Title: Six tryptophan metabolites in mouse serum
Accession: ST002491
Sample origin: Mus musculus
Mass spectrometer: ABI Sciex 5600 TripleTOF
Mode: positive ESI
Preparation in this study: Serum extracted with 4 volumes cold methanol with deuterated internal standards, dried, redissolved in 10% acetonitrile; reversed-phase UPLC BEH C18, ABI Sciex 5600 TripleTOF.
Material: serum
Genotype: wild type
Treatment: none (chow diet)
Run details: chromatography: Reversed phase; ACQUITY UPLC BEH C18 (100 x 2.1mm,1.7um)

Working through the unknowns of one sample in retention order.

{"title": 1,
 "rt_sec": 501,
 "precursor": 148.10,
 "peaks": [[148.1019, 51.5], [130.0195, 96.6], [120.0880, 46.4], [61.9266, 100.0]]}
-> Likely inorganic or metal-containing ion. A better scan would help confirm this. (p = 0.78)

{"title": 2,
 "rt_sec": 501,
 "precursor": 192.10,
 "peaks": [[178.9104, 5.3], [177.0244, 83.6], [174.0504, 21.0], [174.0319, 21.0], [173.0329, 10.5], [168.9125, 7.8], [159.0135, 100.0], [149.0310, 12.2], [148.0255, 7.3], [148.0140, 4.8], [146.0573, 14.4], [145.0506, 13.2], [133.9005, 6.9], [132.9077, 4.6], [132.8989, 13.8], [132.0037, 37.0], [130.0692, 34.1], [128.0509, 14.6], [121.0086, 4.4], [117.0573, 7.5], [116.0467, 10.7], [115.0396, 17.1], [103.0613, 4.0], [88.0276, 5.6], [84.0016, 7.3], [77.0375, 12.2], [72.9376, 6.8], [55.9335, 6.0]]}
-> Likely inorganic or metal-containing ion. A better scan would help confirm this. (p = 0.78)

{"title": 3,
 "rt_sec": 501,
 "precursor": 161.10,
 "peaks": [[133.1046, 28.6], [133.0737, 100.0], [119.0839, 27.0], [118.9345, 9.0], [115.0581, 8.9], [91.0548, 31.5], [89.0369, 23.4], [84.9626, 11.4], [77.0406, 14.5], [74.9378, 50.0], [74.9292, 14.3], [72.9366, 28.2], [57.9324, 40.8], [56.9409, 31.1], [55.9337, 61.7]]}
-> Likely inorganic or metal-containing ion. A better scan would help confirm this. (p = 0.78)

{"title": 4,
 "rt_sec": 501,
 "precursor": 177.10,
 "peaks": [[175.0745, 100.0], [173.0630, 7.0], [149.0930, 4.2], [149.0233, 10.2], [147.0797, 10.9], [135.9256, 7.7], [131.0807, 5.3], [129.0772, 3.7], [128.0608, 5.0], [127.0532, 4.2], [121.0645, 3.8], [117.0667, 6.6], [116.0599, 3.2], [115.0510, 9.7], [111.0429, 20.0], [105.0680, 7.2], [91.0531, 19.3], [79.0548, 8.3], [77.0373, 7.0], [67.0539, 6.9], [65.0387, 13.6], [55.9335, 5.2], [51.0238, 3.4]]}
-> Likely inorganic or metal-containing ion. A better scan would help confirm this. (p = 0.78)

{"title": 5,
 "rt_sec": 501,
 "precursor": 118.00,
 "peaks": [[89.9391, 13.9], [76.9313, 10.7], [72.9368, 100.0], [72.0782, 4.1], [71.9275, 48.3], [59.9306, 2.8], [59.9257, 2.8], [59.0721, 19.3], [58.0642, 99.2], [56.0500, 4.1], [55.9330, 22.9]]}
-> Likely inorganic or metal-containing ion. (p = 0.80)

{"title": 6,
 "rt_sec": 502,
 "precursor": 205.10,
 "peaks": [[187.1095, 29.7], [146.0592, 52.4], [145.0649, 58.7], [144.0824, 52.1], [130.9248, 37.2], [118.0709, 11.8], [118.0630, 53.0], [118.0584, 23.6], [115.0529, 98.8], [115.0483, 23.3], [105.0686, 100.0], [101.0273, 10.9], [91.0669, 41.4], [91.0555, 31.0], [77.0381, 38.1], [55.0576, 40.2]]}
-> Likely inorganic or metal-containing ion. A better scan would help confirm this. (p = 0.78) The spectrum may be mixed.

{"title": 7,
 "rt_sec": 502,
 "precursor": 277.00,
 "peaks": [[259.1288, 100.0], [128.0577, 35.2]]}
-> Likely inorganic or metal-containing ion. A better scan would help confirm this. (p = 0.78)

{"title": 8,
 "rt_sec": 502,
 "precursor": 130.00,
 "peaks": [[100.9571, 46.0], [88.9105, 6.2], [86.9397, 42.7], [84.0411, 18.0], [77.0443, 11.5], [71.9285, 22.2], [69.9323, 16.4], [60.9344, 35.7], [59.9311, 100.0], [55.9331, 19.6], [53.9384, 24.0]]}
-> Likely inorganic or metal-containing ion. (p = 0.80)

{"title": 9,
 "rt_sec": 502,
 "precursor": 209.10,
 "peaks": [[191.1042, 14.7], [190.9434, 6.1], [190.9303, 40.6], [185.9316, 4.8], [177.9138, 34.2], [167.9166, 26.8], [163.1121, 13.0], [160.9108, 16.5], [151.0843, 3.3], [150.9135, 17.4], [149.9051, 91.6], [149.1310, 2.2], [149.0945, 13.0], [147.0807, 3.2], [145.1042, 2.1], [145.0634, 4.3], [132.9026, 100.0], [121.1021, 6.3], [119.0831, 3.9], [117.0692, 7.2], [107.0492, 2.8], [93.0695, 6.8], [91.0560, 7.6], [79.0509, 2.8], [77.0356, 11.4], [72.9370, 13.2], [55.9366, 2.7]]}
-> Likely inorganic or metal-containing ion. (p = 0.80)

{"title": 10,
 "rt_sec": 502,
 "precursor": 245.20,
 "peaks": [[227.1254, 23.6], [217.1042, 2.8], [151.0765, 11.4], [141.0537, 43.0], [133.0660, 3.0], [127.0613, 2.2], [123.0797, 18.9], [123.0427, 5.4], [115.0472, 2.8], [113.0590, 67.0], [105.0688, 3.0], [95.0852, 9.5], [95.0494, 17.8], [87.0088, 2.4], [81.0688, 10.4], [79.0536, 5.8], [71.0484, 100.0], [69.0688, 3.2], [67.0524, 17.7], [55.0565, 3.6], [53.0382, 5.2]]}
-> Likely inorganic or metal-containing ion. A better scan would help confirm this. (p = 0.78)

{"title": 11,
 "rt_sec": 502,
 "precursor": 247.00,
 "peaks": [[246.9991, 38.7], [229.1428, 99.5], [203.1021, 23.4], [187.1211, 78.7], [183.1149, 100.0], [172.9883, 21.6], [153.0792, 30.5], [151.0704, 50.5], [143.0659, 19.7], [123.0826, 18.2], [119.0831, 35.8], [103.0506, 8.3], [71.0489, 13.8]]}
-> Likely inorganic or metal-containing ion. A better scan would help confirm this. (p = 0.78)

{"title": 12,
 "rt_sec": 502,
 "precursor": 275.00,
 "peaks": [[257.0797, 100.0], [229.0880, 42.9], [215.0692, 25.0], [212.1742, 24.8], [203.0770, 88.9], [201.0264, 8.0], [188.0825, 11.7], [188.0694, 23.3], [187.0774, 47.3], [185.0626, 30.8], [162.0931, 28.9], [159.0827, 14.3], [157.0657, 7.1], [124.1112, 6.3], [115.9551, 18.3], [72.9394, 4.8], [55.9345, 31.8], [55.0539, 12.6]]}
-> Likely inorganic or metal-containing ion. A better scan would help confirm this. (p = 0.78)

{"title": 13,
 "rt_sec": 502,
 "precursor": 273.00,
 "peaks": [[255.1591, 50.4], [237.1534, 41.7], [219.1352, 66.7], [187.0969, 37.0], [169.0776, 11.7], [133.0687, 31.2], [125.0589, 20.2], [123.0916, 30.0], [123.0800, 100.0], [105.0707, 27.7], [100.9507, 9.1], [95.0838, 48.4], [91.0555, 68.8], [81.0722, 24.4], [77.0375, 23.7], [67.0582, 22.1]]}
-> Likely inorganic or metal-containing ion. A better scan would help confirm this. (p = 0.78)

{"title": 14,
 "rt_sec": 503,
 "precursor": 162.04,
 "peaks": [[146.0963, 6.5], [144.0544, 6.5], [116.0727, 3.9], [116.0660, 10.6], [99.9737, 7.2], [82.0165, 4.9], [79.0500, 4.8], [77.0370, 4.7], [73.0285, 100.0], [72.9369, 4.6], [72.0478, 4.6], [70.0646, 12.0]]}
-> Fragments with one fitting formula: 73.0285 C3H5O2+.

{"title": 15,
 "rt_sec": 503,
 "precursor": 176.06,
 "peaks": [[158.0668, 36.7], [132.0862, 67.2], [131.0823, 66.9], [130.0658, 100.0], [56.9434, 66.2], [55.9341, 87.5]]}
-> Likely inorganic or metal-containing ion. A better scan would help confirm this. (p = 0.78)

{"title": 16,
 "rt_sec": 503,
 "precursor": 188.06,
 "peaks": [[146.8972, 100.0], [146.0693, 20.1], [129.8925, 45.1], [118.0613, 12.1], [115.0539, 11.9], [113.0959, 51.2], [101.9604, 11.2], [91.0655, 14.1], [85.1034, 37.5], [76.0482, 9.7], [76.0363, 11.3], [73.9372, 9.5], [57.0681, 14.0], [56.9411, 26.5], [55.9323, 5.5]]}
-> Likely inorganic or metal-containing ion. A better scan would help confirm this. (p = 0.78)

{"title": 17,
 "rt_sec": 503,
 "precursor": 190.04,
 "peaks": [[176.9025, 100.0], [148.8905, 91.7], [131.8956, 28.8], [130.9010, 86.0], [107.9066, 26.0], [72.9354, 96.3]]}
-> Likely inorganic or metal-containing ion. A better scan would help confirm this. (p = 0.78)

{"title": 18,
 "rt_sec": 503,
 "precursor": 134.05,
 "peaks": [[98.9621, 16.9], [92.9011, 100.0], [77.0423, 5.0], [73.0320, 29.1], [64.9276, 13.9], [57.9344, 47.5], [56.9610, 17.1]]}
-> Likely inorganic or metal-containing ion. A better scan would help confirm this. (p = 0.78)

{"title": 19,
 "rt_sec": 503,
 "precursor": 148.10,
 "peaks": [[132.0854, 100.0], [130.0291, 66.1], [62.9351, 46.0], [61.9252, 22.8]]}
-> Likely inorganic or metal-containing ion. A better scan would help confirm this. (p = 0.78)
